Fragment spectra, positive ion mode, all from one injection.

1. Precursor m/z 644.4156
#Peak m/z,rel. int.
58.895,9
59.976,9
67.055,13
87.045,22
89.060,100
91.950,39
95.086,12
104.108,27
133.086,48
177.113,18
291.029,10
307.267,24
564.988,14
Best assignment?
By mass alone: 104.108 C5H14NO+, 89.060 C4H9O2+, 87.045 C4H7O2+. Commonly read as 104.108 (choline), 89.060 (polyethylene glycol unit), though other structures fit. The spectrum may be mixed. Retention time: 3.0 min. Collision energy 27.5.

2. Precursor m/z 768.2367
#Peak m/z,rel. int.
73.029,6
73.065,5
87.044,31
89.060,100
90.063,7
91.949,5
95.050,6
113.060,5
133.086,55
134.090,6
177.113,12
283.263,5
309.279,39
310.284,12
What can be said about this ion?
By mass alone: 89.060 C4H9O2+, 87.044 C4H7O2+, 73.029 C3H5O2+. Commonly read as 89.060 (polyethylene glycol unit), though other structures fit. The spectrum may be mixed. Retention time: 3.0 min. Collision energy 27.5.

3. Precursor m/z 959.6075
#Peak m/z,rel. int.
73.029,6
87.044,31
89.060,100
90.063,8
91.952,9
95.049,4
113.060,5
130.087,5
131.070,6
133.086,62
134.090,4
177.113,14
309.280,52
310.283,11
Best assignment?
Ion formula probably C46H93N2O14P2+. The call may need more than this one scan. Confidence 0.68. Retention time: 3.1 min. Collision energy 27.5.

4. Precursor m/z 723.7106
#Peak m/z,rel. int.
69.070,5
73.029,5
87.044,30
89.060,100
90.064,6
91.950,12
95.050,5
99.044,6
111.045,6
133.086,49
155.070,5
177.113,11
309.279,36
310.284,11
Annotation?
By mass alone: 89.060 C4H9O2+, 87.044 C4H7O2+, 73.029 C3H5O2+. Commonly read as 89.060 (polyethylene glycol unit), though other structures fit. The spectrum may be mixed. Retention time: 3.1 min. Collision energy 27.5.

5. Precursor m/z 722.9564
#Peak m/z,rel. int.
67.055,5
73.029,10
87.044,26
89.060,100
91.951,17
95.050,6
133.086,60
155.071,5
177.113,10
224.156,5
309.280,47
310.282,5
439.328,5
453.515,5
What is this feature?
By mass alone: 89.060 C4H9O2+, 87.044 C4H7O2+, 73.029 C3H5O2+. Commonly read as 89.060 (polyethylene glycol unit), though other structures fit. Retention time: 3.1 min. Collision energy 27.5.

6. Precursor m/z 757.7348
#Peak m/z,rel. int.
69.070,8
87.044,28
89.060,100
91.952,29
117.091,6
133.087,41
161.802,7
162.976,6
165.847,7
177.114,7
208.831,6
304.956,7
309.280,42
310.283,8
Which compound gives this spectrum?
By mass alone: 89.060 C4H9O2+, 87.044 C4H7O2+, 69.070 C5H9+. Commonly read as 89.060 (polyethylene glycol unit), though other structures fit. Retention time: 3.1 min. Collision energy 27.5.

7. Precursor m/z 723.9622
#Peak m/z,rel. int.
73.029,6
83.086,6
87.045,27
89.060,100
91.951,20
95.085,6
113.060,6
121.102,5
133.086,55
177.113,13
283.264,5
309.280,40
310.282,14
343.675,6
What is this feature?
By mass alone: 89.060 C4H9O2+, 87.045 C4H7O2+, 73.029 C3H5O2+. Commonly read as 89.060 (polyethylene glycol unit), though other structures fit. Retention time: 3.1 min. Collision energy 27.5.

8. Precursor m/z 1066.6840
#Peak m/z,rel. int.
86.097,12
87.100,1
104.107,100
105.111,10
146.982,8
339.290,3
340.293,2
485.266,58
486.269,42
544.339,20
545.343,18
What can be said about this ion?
Ion formula C52H104N2NaO14P2+; adduct and structure open. What was isolated is the M+1 isotope of that ion. Confidence 0.96. Retention time: 3.3 min. Collision energy 27.5.

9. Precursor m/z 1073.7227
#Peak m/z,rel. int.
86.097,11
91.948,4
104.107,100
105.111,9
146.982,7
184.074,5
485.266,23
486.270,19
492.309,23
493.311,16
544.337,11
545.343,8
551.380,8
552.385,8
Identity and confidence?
By mass alone: 104.107 C5H14NO+, 86.097 C5H12N+. Commonly read as 104.107 (choline), though other structures fit. Retention time: 3.4 min. Collision energy 27.5.

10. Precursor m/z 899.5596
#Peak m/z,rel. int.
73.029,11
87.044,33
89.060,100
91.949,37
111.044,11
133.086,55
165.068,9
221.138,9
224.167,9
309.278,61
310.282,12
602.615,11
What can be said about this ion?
By mass alone: 89.060 C4H9O2+, 87.044 C4H7O2+, 73.029 C3H5O2+. Commonly read as 89.060 (polyethylene glycol unit), though other structures fit. Retention time: 3.4 min. Collision energy 27.5.

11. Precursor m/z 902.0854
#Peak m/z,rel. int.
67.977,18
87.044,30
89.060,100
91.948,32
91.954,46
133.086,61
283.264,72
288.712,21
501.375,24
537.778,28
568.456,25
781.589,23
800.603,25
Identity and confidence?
By mass alone: 89.060 C4H9O2+, 87.044 C4H7O2+. Commonly read as 89.060 (polyethylene glycol unit), though other structures fit. Retention time: 3.6 min. Collision energy 27.5.

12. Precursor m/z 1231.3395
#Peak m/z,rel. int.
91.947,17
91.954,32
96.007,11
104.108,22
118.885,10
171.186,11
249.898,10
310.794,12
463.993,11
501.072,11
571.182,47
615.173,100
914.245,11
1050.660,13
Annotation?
By mass alone: 171.186 C10H23N2+, 104.108 C5H14NO+. Commonly read as 104.108 (choline), though other structures fit. Retention time: 3.8 min. Collision energy 27.5.

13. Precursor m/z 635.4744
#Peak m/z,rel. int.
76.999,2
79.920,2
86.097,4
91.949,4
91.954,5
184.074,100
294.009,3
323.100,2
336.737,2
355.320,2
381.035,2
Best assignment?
Tentative formulas, best first: C33H68N2O7P+, score 0.09. Retention time: 4.6 min. Collision energy 27.5.

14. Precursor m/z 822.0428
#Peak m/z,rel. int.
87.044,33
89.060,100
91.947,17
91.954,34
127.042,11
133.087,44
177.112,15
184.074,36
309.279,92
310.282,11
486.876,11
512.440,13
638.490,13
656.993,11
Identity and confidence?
By mass alone: 89.060 C4H9O2+, 87.044 C4H7O2+. Commonly read as 89.060 (polyethylene glycol unit), though other structures fit. The spectrum may be mixed. Retention time: 5.9 min. Collision energy 27.5.

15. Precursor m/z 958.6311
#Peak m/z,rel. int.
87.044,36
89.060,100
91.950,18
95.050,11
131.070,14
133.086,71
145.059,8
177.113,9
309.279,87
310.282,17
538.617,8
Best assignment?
By mass alone: 89.060 C4H9O2+, 87.044 C4H7O2+. Commonly read as 89.060 (polyethylene glycol unit), though other structures fit. The spectrum may be mixed. Retention time: 5.9 min. Collision energy 27.5.

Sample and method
Organism: Mus musculus
Instrument: Thermo Q Exactive Orbitrap
Study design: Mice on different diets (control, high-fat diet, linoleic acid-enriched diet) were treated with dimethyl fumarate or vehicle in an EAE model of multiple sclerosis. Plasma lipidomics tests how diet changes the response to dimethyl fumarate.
Medium: linoleic acid-enriched diet
Treatment: dimethyl fumarate
Material: blood plasma
Run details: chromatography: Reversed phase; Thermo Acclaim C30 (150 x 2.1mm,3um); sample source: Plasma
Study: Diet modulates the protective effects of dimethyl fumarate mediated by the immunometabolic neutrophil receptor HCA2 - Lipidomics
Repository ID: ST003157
